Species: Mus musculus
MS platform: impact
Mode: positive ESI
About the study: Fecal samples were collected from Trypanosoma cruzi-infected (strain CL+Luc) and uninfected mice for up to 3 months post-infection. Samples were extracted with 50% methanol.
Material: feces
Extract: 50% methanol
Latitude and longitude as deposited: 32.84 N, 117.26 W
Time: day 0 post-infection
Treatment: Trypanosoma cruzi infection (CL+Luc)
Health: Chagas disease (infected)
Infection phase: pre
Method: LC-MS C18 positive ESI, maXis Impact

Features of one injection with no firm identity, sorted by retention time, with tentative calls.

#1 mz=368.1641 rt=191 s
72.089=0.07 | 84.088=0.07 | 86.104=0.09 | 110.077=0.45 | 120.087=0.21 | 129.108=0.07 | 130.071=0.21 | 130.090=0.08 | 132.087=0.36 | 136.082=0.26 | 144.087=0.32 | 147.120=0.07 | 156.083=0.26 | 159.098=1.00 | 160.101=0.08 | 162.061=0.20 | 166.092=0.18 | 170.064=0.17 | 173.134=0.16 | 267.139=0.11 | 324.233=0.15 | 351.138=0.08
Best ion formula, uncertain: C20H22N3O4+. Much of the strong signal is not assigned to this ion.

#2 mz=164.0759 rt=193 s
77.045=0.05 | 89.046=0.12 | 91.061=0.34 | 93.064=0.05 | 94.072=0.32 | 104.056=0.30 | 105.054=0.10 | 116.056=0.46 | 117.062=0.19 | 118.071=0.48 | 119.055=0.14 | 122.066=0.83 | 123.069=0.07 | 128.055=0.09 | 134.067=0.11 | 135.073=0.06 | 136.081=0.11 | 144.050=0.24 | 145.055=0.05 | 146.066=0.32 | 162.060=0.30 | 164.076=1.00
Best ion formula, uncertain: C6H14NO2S+. A better scan would help confirm this.

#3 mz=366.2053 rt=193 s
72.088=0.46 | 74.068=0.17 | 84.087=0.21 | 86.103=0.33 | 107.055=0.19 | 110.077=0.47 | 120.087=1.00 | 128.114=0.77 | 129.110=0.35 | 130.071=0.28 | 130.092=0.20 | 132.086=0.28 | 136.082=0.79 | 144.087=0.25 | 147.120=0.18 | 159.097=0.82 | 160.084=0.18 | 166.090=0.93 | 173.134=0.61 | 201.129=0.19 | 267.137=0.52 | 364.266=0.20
Best ion formula, uncertain: C18H28N3O5+. Much of the strong signal is not assigned to this ion.

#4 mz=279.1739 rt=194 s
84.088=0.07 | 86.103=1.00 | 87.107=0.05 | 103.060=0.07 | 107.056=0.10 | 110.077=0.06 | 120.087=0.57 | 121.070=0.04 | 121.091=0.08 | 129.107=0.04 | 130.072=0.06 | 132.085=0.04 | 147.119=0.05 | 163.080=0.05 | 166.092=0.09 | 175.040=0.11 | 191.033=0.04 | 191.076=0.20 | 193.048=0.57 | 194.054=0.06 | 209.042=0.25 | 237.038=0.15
Best ion formula, uncertain: C15H23N2O3+. A better scan would help confirm this. Much of the strong signal is not assigned to this ion.

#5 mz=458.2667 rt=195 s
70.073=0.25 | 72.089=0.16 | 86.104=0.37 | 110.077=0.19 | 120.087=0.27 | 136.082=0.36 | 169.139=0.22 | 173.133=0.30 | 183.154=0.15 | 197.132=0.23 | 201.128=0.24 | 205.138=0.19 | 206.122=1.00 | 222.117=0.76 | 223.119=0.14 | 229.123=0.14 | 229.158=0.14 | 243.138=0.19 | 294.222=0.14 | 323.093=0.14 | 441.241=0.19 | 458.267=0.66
Ion formula C25H36N3O5+; adduct and structure open. A better scan would help confirm this.

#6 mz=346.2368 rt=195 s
74.068=0.05 | 84.052=0.02 | 84.088=0.03 | 86.104=0.31 | 87.107=0.02 | 101.077=0.10 | 110.078=0.03 | 119.088=0.02 | 120.087=0.09 | 124.118=0.05 | 126.135=0.03 | 129.108=0.02 | 130.092=0.03 | 142.128=0.22 | 143.125=0.09 | 147.118=0.02 | 156.083=0.02 | 169.138=0.03 | 187.149=1.00 "C14H19+" | 188.152=0.07 | 215.144=0.03 | 245.189=0.02
C16H32N3O5+; most likely C16H31N3O5 as [M+H]+. No structure assigned. A better scan would help confirm this.

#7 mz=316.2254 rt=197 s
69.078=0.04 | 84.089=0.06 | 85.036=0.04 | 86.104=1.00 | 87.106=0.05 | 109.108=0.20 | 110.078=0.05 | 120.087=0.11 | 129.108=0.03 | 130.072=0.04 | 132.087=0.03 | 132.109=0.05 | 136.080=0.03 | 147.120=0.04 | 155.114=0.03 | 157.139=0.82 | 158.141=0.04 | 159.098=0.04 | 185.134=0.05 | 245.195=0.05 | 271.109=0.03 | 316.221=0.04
Best ion formula, uncertain: C15H30N3O4+. A better scan would help confirm this. Much of the strong signal is not assigned to this ion.

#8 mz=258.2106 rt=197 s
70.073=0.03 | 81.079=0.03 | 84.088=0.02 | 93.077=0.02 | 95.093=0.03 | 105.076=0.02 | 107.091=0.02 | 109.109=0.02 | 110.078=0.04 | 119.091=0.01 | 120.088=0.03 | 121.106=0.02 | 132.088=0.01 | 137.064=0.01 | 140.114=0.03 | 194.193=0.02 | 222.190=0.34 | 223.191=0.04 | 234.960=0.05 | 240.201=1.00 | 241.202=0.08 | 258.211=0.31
Neutral losses: H2O to 240.201, 2 H2O to 222.190. No formula scored well. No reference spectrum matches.

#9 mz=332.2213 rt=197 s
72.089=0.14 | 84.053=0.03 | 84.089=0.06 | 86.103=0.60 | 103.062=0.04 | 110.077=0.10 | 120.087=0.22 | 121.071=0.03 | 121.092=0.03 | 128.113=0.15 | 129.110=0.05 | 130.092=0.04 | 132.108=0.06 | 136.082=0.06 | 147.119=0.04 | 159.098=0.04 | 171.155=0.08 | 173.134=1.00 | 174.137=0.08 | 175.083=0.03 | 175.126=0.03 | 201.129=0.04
Best ion formula, uncertain: C15H30N3O5+. A better scan would help confirm this.

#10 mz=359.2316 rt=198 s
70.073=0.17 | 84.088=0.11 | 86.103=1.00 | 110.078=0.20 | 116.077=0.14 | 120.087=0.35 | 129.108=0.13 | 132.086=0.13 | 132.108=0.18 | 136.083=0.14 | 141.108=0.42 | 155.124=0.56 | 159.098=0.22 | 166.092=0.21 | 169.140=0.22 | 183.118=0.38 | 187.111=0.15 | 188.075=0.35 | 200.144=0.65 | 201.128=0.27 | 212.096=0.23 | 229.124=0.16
Best ion formula, uncertain: C16H31N4O5+. A better scan would help confirm this. Much of the strong signal is not assigned to this ion.

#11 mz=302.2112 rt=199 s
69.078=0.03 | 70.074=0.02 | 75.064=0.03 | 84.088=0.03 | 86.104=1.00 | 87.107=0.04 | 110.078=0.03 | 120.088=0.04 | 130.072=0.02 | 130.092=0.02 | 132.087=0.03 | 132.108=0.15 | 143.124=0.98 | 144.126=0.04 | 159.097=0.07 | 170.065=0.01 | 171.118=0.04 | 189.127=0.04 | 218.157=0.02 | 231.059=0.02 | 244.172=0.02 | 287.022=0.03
C14H28N3O4+; most likely C14H27N3O4 as [M+H]+. No structure assigned. Much of the strong signal is not assigned to this ion.

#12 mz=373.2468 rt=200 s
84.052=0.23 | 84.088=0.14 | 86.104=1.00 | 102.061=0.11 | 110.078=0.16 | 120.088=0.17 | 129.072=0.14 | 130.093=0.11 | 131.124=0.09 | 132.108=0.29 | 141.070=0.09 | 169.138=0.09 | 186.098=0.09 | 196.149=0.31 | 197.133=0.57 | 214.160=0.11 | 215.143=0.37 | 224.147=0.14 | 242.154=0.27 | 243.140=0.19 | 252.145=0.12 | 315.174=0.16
C17H33N4O5+; most likely C17H32N4O5 as [M+H]+. No structure assigned.

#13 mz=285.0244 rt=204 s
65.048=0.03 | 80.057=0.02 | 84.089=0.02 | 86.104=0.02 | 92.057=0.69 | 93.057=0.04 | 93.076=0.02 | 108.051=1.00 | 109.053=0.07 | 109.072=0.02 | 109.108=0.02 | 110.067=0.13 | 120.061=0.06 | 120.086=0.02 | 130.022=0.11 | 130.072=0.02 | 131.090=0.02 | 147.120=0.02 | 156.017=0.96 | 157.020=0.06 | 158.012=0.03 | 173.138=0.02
Best ion formula, uncertain: C10H10ClN4O2S+. A better scan would help confirm this. Much of the strong signal is not assigned to this ion.

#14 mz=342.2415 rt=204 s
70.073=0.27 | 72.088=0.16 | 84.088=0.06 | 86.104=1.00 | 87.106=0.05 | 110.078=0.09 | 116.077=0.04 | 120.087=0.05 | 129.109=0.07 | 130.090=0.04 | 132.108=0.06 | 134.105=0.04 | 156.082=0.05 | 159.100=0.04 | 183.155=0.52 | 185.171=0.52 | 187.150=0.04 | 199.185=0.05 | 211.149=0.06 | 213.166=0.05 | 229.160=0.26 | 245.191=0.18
C17H32N3O4+; most likely C17H31N3O4 as [M+H]+. No structure assigned. Much of the strong signal is not assigned to this ion.

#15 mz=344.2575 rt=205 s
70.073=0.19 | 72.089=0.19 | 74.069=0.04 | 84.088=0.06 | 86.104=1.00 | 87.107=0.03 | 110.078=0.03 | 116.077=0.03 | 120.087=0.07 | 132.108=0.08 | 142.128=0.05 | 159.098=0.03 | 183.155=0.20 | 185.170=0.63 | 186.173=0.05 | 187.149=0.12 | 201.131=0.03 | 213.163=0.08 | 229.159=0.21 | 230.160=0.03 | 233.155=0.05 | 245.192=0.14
C17H34N3O4+; most likely C17H33N3O4 as [M+H]+. No structure assigned. Much of the strong signal is not assigned to this ion.

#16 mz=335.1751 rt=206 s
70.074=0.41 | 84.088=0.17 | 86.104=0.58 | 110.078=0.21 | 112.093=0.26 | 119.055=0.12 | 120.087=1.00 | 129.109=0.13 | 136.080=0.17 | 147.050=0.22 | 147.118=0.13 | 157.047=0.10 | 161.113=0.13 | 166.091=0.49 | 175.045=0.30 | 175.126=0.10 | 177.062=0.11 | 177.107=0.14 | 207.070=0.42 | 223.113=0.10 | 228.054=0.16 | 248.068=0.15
Best ion formula, uncertain: C16H23N4O4+. A better scan would help confirm this. Much of the strong signal is not assigned to this ion.

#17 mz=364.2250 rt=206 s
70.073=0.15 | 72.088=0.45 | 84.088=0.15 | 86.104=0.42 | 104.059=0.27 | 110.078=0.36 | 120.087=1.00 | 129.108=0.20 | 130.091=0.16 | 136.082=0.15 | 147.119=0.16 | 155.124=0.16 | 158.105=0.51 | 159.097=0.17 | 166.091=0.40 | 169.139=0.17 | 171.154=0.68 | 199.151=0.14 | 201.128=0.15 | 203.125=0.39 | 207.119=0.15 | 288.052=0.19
Best ion formula, uncertain: C17H31N3NaO4+. Another ion of the same compound would help confirm this.

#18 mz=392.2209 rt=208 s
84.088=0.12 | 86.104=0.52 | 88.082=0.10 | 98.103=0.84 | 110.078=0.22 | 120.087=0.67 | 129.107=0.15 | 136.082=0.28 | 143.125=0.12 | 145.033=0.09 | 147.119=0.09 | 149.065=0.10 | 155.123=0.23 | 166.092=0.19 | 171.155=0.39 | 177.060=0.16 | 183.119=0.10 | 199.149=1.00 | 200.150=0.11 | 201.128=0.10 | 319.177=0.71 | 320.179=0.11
Best ion formula, uncertain: C20H30N3O5+. A better scan would help confirm this. Much of the strong signal is not assigned to this ion.

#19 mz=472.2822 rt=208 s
72.089=0.09 | 86.104=0.05 | 107.055=0.09 | 137.065=0.22 | 205.138=0.13 | 206.122=0.84 | 207.125=0.12 | 220.138=0.07 | 235.148=0.20 "C18H19+" | 236.133=1.00 | 237.136=0.17 | 250.148=0.06 | 253.159=0.04 "C18H21O+" | 276.211=0.09 | 277.196=0.16 "C21H25+" | 294.222=0.09 | 306.221=0.15 | 307.206=0.16 | 324.232=0.11 | 455.257=0.14 "C26H35N2O5+" | 456.259=0.05 | 472.282=0.61 "C26H38N3O5+ precursor"
Best ion formula, uncertain: C26H38N3O5+.
Chance of each structure for C26H37N3O5 [M+H]+: COc1cc(CCC(=O)NCCCN(CCCCN)C(=O)CCc2ccc(O)cc2)ccc1O (in silico), p=0.07 | COc1cc(CCC(=O)NCCCCNCCCNC(=O)CCc2ccc(O)cc2)ccc1O (in silico), p=0.03 | not listed, p=0.90

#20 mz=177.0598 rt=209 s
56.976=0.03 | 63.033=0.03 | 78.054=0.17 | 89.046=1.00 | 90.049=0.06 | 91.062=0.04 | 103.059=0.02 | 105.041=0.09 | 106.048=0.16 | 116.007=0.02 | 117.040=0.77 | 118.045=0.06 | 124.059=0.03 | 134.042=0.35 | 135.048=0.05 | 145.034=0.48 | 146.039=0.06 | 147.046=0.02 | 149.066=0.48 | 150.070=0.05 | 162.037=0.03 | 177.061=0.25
Best ion formula, uncertain: C7H13O3S+. A better scan would help confirm this. Much of the strong signal is not assigned to this ion.

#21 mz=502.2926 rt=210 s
72.089=0.06 | 86.104=0.10 | 110.077=0.04 | 120.087=0.07 | 137.066=0.16 | 179.075=0.05 | 206.123=0.05 | 229.160=0.04 | 235.149=0.18 "C18H19+" | 236.133=1.00 | 237.136=0.17 | 245.154=0.04 "C16H21O2+" | 250.149=0.07 | 253.159=0.07 | 306.221=0.17 | 307.206=0.19 | 308.205=0.03 | 324.232=0.12 | 325.234=0.04 | 485.269=0.09 "C27H37N2O6+" | 500.307=0.04 | 502.295=0.49 "C27H40N3O6+ precursor"
Best ion formula, uncertain: C27H40N3O6+.
Chance of each structure for C27H39N3O6 [M+H]+: COc1cc(CCC(=O)NCCCN(CCCCN)C(=O)CCc2ccc(O)c(OC)c2)ccc1O (in silico), p=0.09 | COc1cc(CCC(=O)NCCCCNCCCNC(=O)CCc2ccc(O)c(OC)c2)ccc1O (in silico), p=0.04 | not listed, p=0.87

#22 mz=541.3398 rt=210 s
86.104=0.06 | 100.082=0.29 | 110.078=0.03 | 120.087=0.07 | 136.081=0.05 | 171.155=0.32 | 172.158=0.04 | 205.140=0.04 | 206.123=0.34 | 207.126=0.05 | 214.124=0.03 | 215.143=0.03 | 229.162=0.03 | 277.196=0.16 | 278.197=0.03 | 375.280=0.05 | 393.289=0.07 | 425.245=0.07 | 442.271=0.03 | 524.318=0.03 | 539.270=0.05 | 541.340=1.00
Best ion formula, uncertain: C30H45N4O5+. A better scan would help confirm this.
